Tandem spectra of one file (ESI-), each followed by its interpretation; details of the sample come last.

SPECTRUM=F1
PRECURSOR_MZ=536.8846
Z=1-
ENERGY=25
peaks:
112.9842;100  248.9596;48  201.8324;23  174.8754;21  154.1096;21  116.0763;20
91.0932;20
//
Likely inorganic or metal-containing ion. Observed at 20.7 min.

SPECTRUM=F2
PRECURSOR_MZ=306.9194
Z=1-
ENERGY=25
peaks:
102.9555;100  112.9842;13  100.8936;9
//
Likely salt cluster ion: C4H4O8ClNa4-. This scan alone may not settle the call. Observed at 20.7 min.

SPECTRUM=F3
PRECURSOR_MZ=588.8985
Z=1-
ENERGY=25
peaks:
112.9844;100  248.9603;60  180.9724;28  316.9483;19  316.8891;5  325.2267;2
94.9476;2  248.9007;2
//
Likely inorganic or metal-containing ion. Observed at 20.7 min.

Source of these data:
Instrument: Thermo Q Exactive Orbitrap
Run type: pooled QC
Method: negative ion mode
Run details: sample source: Renal cancer cells (RCC4) Factor Value[Ion; material: Renal cancer cells (RCC4); chromatography: Reversed phase; ACQUITY UPLC CSH C18 (150 x 2.1mm,1.7um)
Dataset: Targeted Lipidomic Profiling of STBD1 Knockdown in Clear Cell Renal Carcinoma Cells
